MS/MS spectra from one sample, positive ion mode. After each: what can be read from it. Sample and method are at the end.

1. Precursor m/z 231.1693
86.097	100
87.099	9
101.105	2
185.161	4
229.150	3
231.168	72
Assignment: Likely formula C11H22N2O3 ([M+H]+, ion C11H23N2O3+). Likely class: Carboxylic acids and derivatives. A better scan would help confirm this. Confidence 0.93. RT = 1.9 min.
Possible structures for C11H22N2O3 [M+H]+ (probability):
0.30 CCCCNCC(=O)NC(C(=O)O)C(C)C
0.11 Leucylvaline, CC(C)CC(N)C(=O)NC(C(=O)O)C(C)C
0.06 H-Ile-Val-OH, CCC(C)C(N)C(=O)NC(C(=O)O)C(C)C
0.04 Valylleucine, CC(C)CC(NC(=O)C(N)C(C)C)C(=O)O
0.49 not listed
Peaks:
231.168 precursor
86.097 C5H12N+ (C6H11NO3 lost)

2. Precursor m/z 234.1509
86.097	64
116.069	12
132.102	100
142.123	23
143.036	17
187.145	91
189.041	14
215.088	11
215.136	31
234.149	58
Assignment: By mass alone: 116.069 C5H10NO2+, 86.097 C5H12N+. Formula: undetermined. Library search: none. RT = 1.3 min

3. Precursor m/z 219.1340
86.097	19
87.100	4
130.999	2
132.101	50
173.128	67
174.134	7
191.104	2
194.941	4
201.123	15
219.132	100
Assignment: [M+H]+ of C9H18N2O4; a weak lead is Serylleucine, CC(C)CC(NC(=O)C(N)CO)C(=O)O or something close to it. Likely class: Carboxylic acids and derivatives. Confidence 0.69. RT = 1.1 min.
Possible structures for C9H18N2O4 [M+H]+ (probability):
0.69 Serylleucine, CC(C)CC(NC(=O)C(N)CO)C(=O)O
0.05 Ser-Ile, CCC(C)C(NC(=O)C(N)CO)C(=O)O
0.26 not listed
Peaks:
219.132 precursor
201.123 C9H17N2O3+ (H2O lost)
173.128 C8H17N2O2+ (CH2O2 lost)
132.101 C6H14NO2+ (C3H5NO2 lost)
86.097 C5H12N+ (C4H7NO4 lost)

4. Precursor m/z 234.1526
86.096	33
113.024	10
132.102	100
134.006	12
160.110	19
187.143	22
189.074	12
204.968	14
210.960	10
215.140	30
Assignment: By mass alone: 86.096 C5H12N+. Formula: undetermined. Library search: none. RT = 1.2 min

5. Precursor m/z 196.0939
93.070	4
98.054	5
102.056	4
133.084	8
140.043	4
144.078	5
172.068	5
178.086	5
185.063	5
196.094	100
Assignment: Ion formula probably C8H15NNaO3+. A better scan would help confirm this. RT = 2.1 min

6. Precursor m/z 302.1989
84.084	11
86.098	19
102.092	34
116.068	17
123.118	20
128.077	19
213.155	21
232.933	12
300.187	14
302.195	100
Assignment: Ion formula probably C15H28NO5+. A better scan would help confirm this. RT = 2.1 min

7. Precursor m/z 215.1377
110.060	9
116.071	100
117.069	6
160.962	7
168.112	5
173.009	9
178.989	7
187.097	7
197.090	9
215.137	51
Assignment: Likely formula C10H18N2O3 ([M+H]+, ion C10H19N2O3+). Likely class: Carboxylic acids and derivatives. A better scan would help confirm this. Confidence 0.88. RT = 1.1 min.
Peaks:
215.137 precursor
117.069 C9H9+ (CH10N2O3 lost)
116.071 C5H10NO2+ (C5H9NO lost)
110.060 C6H8NO+ (C4H11NO2 lost)

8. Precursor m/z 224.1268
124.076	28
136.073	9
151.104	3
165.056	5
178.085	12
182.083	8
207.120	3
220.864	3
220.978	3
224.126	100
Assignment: The ion is C12H18NO3+. A better scan would help confirm this. Confidence 0.94. RT = 2.2 min.
Peaks:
224.126 precursor
182.083 C9H12NO3+ (C3H6 lost)
178.085 C10H12NO2+ (C2H6O lost)
165.056 C9H9O3+ (C3H9N lost)
124.076 C7H10NO+ (C5H8O2 lost)

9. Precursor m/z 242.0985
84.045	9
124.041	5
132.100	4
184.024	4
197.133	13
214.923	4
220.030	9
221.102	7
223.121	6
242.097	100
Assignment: The ion is C9H17NNaO5+. This ion alone may not settle the call. RT = 1.4 min

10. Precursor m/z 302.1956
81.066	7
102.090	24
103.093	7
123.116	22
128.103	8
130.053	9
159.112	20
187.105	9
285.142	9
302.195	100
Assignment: The ion is C15H28NO5+. A better scan would help confirm this. RT = 2.1 min

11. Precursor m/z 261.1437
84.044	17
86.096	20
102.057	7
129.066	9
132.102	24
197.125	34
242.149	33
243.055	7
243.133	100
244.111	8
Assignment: [M+H]+ of C11H20N2O5; a weak lead is gamma-Glutamylleucine, CC(C)CC(NC(=O)CCC(N)C(=O)O)C(=O)O or something close to it. A better scan would help confirm this. Confidence 0.50. RT = 1.2 min.
Possible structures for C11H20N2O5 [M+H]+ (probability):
0.50 gamma-Glutamylleucine, CC(C)CC(NC(=O)CCC(N)C(=O)O)C(=O)O
0.13 gamma-Glu-Ile, CCC(C)C(NC(=O)CCC(N)C(=O)O)C(=O)O
0.37 not listed
Peaks:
243.133 C11H19N2O4+ (H2O lost)
132.102 C6H14NO2+ (C5H7NO3 lost)
129.066 C5H9N2O2+ (C6H12O3 lost)
86.096 C5H12N+ (C6H9NO5 lost)
84.044 C4H6NO+ (C7H15NO4 lost)

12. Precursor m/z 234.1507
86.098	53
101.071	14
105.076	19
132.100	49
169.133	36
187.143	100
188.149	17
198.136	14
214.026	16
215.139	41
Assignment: By mass alone: 86.098 C5H12N+. Formula: undetermined. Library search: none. RT = 1.2 min

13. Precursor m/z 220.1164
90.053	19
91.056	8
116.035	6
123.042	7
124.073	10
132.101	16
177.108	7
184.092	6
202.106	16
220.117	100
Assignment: Likely formula C9H17NO5 ([M+H]+, ion C9H18NO5+). RT = 1.3 min

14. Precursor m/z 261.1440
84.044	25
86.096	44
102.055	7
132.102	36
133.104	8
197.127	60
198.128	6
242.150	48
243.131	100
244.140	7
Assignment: [M+H]+ of C11H20N2O5; a weak lead is gamma-Glutamylleucine, CC(C)CC(NC(=O)CCC(N)C(=O)O)C(=O)O or something close to it. Likely class: Carboxylic acids and derivatives. Confidence 0.59. RT = 1.3 min.
Peaks:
243.131 C11H19N2O4+ (H2O lost)
197.127 C10H17N2O2+ (CH2O2 + H2O lost)
132.102 C6H14NO2+ (C5H7NO3 lost)
102.055 C4H8NO2+ (C7H13NO3 lost)
86.096 C5H12N+ (C6H9NO5 lost)
84.044 C4H6NO+ (C7H15NO4 lost)

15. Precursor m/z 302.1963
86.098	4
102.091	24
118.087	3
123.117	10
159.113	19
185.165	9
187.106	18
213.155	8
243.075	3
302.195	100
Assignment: The ion is C15H28NO5+. A better scan would help confirm this. RT = 2.1 min

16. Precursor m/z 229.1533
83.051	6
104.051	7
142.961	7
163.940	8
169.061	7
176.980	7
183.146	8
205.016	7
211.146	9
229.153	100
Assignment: Ion formula probably C11H21N2O3+. A better scan would help confirm this. RT = 1.5 min

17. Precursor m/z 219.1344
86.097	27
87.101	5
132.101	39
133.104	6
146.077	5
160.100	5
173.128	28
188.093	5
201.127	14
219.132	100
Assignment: Likely formula C9H18N2O4 ([M+H]+, ion C9H19N2O4+). A better scan would help confirm this. Confidence 0.92. RT = 1.1 min.
Possible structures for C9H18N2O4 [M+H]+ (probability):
0.31 Serylleucine, CC(C)CC(NC(=O)C(N)CO)C(=O)O
0.08 Ser-Ile, CCC(C)C(NC(=O)C(N)CO)C(=O)O
0.61 not listed
Peaks:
219.132 precursor
188.093 C8H14NO4+ (CH5N lost)
173.128 C8H17N2O2+ (CH2O2 lost)
132.101 C6H14NO2+ (C3H5NO2 lost)
86.097 C5H12N+ (C4H7NO4 lost)

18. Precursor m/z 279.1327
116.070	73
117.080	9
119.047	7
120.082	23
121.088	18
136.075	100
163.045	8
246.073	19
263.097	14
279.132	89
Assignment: [M+H]+ of C14H18N2O4; a weak lead is tyrosyl-proline, NC(Cc1ccc(O)cc1)C(=O)N1CCCC1C(=O)O or something close to it. Confidence 0.58. RT = 2.0 min.
Possible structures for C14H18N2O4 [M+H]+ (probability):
0.39 tyrosyl-proline, NC(Cc1ccc(O)cc1)C(=O)N1CCCC1C(=O)O
0.61 not listed
Peaks:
279.132 precursor
136.075 C8H10NO+ (C6H9NO3 lost)
120.082 C8H10N+ (C6H9NO4 lost)
116.070 C5H10NO2+ (C9H9NO2 lost)

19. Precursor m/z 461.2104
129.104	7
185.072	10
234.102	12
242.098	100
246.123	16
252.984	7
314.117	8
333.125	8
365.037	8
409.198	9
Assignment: Ion formula probably C18H34N2NaO10+. This ion alone may not settle the call. Confidence 0.74. RT = 1.4 min.
Peaks:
185.072 C11H9N2O+

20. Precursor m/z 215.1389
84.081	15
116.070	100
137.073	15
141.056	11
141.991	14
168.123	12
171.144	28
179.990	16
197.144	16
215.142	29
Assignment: Likely formula C10H18N2O3 ([M+H]+, ion C10H19N2O3+). Likely class: Carboxylic acids and derivatives. A better scan would help confirm this. Confidence 0.88. RT = 1.0 min.
Peaks:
141.056 C7H9O3+ (C3H10N2 lost)
116.070 C5H10NO2+ (C5H9NO lost)
84.081 C5H10N+ (C5H9NO3 lost)

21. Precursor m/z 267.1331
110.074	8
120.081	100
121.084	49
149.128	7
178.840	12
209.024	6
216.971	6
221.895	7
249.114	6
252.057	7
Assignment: Likely formula C13H18N2O4 ([M+H]+, ion C13H19N2O4+). Likely class: Carboxylic acids and derivatives. A better scan would help confirm this. Confidence 0.76. RT = 1.0 min.
Peaks:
120.081 C8H10N+ (C5H9NO4 lost)

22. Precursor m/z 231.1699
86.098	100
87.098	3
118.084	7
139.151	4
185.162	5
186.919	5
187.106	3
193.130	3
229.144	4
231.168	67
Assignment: [M+H]+ of C11H22N2O3; probably ValylIsoleucine, CCC(C)C(NC(=O)C(N)C(C)C)C(=O)O or a near isomer. Likely class: Carboxylic acids and derivatives. A better scan would help confirm this. Confidence 0.72. RT = 1.9 min.
Peaks:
231.168 precursor
86.098 C5H12N+ (C6H11NO3 lost)

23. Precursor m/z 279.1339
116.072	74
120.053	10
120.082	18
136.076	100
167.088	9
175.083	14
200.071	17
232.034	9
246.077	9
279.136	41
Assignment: [M+H]+ of C14H18N2O4; a weak lead is tyrosyl-proline, NC(Cc1ccc(O)cc1)C(=O)N1CCCC1C(=O)O or something close to it. Likely class: Carboxylic acids and derivatives. Confidence 0.58. RT = 2.0 min.
Possible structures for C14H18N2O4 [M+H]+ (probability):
0.34 tyrosyl-proline, NC(Cc1ccc(O)cc1)C(=O)N1CCCC1C(=O)O
0.66 not listed
Peaks:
279.136 precursor
200.071 C12H10NO2+ (C2H9NO2 lost)
136.076 C8H10NO+ (C6H9NO3 lost)
120.082 C8H10N+ (C6H9NO4 lost)
116.072 C5H10NO2+ (C9H9NO2 lost)

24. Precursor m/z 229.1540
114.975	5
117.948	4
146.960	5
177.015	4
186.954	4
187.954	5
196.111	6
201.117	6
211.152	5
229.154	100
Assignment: The ion is C11H21N2O3+. A better scan would help confirm this. RT = 1.9 min

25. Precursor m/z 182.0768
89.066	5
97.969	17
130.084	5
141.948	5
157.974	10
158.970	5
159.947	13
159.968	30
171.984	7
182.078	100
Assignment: Reads as inorganic or metal-containing ion. A better scan would help confirm this. Confidence 0.78. RT = 1.1 min

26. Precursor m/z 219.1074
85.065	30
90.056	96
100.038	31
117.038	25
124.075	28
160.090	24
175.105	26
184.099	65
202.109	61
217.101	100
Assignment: By mass alone: 90.056 C3H8NO2+. Formula: undetermined. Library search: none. RT = 1.6 min

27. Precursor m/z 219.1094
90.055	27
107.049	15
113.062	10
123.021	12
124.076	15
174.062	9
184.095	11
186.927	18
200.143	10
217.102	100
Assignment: Ion formula probably C10H16N2NaO2+. This ion alone may not settle the call. RT = 1.6 min

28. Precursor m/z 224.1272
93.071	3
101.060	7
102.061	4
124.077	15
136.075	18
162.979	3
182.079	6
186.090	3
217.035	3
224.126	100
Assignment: Ion formula probably C12H18NO3+. Confidence 0.75. RT = 2.2 min.
Peaks:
224.126 precursor
182.079 C9H12NO3+ (C3H6 lost)
136.075 C8H10NO+ (C4H8O2 lost)
124.077 C7H10NO+ (C5H8O2 lost)
101.060 C5H9O2+ (C7H9NO lost)
93.071 C7H9+ (C5H9NO3 lost)

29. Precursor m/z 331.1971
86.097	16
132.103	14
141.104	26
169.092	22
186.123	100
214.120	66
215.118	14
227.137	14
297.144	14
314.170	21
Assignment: Ion formula probably C14H27N4O5+. Confidence 0.53. RT = 2.1 min.
Peaks:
314.170 C14H24N3O5+ (NH3 lost)
227.137 C11H19N2O3+ (C3H8N2O2 lost)
215.118 C13H15N2O+ (CH12N2O4 lost)
186.123 C8H16N3O2+ (C6H11NO3 lost)
141.104 C7H13N2O+ (C7H14N2O4 lost)
132.103 C6H14NO2+ (C8H13N3O3 lost)
86.097 C5H12N+

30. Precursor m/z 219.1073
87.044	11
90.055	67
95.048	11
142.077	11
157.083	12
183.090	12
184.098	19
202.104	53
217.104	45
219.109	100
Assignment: By mass alone: 90.055 C3H8NO2+, 87.044 C4H7O2+. Formula: undetermined. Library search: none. RT = 1.6 min

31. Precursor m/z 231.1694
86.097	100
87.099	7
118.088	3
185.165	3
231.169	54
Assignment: [M+H]+ of C11H22N2O3; a weak lead is H-Ile-Val-OH, CCC(C)C(N)C(=O)NC(C(=O)O)C(C)C or something close to it. Likely class: Carboxylic acids and derivatives. Confidence 0.51. RT = 2.0 min.
Possible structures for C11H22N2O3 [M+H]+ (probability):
0.51 H-Ile-Val-OH, CCC(C)C(N)C(=O)NC(C(=O)O)C(C)C
0.06 Leucylvaline, CC(C)CC(N)C(=O)NC(C(=O)O)C(C)C
0.43 not listed
Peaks:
231.169 precursor
86.097 C5H12N+ (C6H11NO3 lost)

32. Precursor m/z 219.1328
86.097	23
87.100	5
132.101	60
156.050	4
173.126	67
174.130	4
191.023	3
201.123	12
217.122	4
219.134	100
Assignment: [M+H]+ of C9H18N2O4; a weak lead is Serylleucine, CC(C)CC(NC(=O)C(N)CO)C(=O)O or something close to it. Confidence 0.69. RT = 1.1 min.
Possible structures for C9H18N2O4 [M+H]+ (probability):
0.69 Serylleucine, CC(C)CC(NC(=O)C(N)CO)C(=O)O
0.05 Ser-Ile, CCC(C)C(NC(=O)C(N)CO)C(=O)O
0.26 not listed
Peaks:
219.134 precursor
201.123 C9H17N2O3+ (H2O lost)
173.126 C8H17N2O2+ (CH2O2 lost)
132.101 C6H14NO2+ (C3H5NO2 lost)
86.097 C5H12N+ (C4H7NO4 lost)

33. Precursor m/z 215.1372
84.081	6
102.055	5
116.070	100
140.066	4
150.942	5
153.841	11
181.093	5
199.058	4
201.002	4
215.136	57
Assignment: By mass alone: 116.070 C5H10NO2+, 102.055 C4H8NO2+, 84.081 C5H10N+. Formula: undetermined. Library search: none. RT = 1.1 min

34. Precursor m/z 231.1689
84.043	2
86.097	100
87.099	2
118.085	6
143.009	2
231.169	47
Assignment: [M+H]+ of C11H22N2O3; a weak lead is H-Ile-Val-OH, CCC(C)C(N)C(=O)NC(C(=O)O)C(C)C or something close to it. A better scan would help confirm this. Confidence 0.54. RT = 1.9 min.
Possible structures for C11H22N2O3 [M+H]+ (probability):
0.47 H-Ile-Val-OH, CCC(C)C(N)C(=O)NC(C(=O)O)C(C)C
0.06 Leucylvaline, CC(C)CC(N)C(=O)NC(C(=O)O)C(C)C
0.47 not listed
Peaks:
231.169 precursor
118.085 C5H12NO2+ (C6H11NO lost)
86.097 C5H12N+ (C6H11NO3 lost)

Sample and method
Species: Homo sapiens
Mass spectrometer: maXis
Study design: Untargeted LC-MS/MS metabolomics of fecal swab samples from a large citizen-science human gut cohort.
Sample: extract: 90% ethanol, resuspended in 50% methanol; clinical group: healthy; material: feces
Study: AmericanGut3K dataset
MassIVE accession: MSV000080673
